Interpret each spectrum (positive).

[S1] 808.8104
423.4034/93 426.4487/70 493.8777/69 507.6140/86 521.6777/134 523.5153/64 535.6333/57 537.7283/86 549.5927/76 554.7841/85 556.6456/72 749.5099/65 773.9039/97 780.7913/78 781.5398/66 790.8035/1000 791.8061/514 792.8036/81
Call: Tentative composition C52H106NO4+. RT = 1820 s

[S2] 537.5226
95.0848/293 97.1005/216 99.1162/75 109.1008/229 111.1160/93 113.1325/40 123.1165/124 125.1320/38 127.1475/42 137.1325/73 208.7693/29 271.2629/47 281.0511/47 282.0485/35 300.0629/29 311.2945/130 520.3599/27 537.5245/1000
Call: Ranked ion formulas (unconfirmed): C35H69O3+, score 0.89. Top candidate: [M+H]+ of C35H68O3. Under C35H69O3+: fragments: 311.2945 C20H39O2+, 271.2629 C17H35O2+, 137.1325 C10H17+, 127.1475 C9H19+, 125.1320 C9H17+, 123.1165 C9H15+, 113.1325 C8H17+, 111.1160 C8H15+, 109.1008 C8H13+, 99.1162 C7H15+, 97.1005 C7H13+, 95.0848 C7H11+. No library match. RT = 1818 s

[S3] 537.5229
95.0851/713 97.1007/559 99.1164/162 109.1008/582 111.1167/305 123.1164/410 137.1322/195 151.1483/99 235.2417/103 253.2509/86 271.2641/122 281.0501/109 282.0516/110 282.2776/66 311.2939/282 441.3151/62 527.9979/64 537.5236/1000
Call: Ranked ion formulas (unconfirmed): C35H69O3+, score 0.84. Top candidate: [M+H]+ of C35H68O3. Under C35H69O3+: peaks explained: 311.2939 C20H39O2+, 253.2509 C17H33O+, 235.2417 C17H31+, 151.1483 C11H19+, 137.1322 C10H17+, 123.1164 C9H15+, 111.1167 C8H15+, 109.1008 C8H13+, 99.1164 C7H15+, 97.1007 C7H13+, 95.0851 C7H11+. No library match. RT = 1827 s

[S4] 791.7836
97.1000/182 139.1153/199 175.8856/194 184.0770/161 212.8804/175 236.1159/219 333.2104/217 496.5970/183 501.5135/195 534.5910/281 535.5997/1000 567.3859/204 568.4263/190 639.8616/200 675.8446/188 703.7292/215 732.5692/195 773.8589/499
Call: Tentative composition C52H103O4+. Another ion of the same compound would help confirm this. RT = 1824 s

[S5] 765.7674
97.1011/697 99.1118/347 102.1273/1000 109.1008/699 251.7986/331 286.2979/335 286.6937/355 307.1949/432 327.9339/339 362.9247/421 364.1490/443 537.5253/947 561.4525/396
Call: Tentative composition C50H101O4+. A better scan would help confirm this. RT = 1818 s

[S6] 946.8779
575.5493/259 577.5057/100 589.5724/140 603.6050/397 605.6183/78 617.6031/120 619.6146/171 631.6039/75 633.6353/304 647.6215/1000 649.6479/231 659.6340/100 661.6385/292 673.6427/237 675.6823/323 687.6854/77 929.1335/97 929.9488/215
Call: Ion formula C60H116NO6+; adduct and structure open. RT = 1814 s

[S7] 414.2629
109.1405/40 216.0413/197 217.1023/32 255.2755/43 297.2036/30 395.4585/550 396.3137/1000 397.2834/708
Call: Ion formula C25H36NO4+; adduct and structure open. A better scan would help confirm this. Much of the strong signal is not assigned to this ion. RT = 1825 s

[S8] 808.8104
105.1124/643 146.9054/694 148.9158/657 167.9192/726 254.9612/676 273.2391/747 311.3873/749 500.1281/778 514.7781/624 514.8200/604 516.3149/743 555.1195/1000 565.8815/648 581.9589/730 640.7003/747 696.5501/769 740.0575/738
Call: Tentative composition C52H106NO4+. A better scan would help confirm this. RT = 1819 s

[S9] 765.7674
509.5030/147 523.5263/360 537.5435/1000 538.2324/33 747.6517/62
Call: Tentative composition C50H101O4+. A better scan would help confirm this. Much of the strong signal is not assigned to this ion. RT = 1818 s

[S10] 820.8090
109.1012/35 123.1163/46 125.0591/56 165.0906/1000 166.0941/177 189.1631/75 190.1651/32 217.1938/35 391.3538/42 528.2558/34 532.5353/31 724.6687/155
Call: Tentative composition C53H106NO4+. A better scan would help confirm this. RT = 1808 s.
Fragment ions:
  123.1163 C9H15+
  125.0591 C7H9O2+
  165.0906 C10H13O2+
  189.1631 C14H21+

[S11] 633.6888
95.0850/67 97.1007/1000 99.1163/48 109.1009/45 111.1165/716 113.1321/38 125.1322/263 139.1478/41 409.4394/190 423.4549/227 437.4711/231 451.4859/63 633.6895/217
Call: Ion C44H89O+, likely [M+H]+ of C44H88O; structure open. RT = 1815 s.
Candidates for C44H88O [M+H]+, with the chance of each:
  2-dotetracontyloxirane, CCCCCCCCCCCCCCCCCCCCCCCCCCCCCCCCCCCCCCCCCCC1CO1, p=0.04
  tetratetracontan-22-one, CCCCCCCCCCCCCCCCCCCCCCC(=O)CCCCCCCCCCCCCCCCCCCCC, p=0.04
  other, p=0.92
Fragment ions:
  95.0850 C7H11+
  97.1007 C7H13+
  99.1163 C7H15+
  109.1009 C8H13+
  111.1165 C8H15+
  125.1322 C9H17+
  139.1478 C10H19+
  409.4394 C28H57O+
  423.4549 C29H59O+
  437.4711 C30H61O+
  451.4859 C31H63O+
  633.6895 C44H89O+ precursor

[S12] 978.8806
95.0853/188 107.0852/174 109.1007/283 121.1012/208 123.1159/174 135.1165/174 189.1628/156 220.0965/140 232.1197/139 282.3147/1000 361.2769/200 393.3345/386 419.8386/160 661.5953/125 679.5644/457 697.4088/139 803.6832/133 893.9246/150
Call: Low-mass fragments fit 135.1165 C10H15+, 121.1012 C9H13+, 109.1007 C8H13+, 107.0852 C8H11+, 95.0853 C7H11+. Formula: undetermined. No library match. RT = 1812 s

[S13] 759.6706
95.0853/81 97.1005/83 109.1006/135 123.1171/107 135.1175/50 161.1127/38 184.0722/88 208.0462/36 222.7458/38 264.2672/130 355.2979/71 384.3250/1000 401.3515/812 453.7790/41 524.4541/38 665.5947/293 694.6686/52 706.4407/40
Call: Low-mass fragments fit 123.1171 C9H15+, 109.1006 C8H13+, 97.1005 C7H13+, 95.0853 C7H11+. Ranked ion formulas (unconfirmed): C44H92N2O5P+, score 0.17. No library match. RT = 1813 s

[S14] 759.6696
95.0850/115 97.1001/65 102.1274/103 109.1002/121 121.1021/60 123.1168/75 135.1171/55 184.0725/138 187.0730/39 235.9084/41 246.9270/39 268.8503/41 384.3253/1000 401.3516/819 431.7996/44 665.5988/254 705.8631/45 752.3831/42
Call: Low-mass fragments fit 135.1171 C10H15+, 123.1168 C9H15+, 102.1274 C6H16N+, 95.0850 C7H11+. Formula: undetermined. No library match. RT = 1821 s

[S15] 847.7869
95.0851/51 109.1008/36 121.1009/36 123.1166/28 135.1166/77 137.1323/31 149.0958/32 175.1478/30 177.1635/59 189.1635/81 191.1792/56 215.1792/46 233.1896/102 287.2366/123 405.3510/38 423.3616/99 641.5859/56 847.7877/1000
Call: Low-mass fragments fit 149.0958 C10H13O+, 137.1323 C10H17+, 135.1166 C10H15+, 123.1166 C9H15+, 121.1009 C9H13+, 109.1008 C8H13+, 95.0851 C7H11+. Formula: undetermined. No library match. RT = 1820 s

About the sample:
Source given for the study: soil microbial community
Instrument: LTQ Orbitrap Velos Pro
Preparation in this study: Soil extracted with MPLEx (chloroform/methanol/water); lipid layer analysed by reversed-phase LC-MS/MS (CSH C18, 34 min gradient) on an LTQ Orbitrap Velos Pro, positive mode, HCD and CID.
Material: arid grassland soil
Time: 0 min after wet-up
Method: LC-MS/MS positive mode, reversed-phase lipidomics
Treatment: dry soil, no rewetting
Study: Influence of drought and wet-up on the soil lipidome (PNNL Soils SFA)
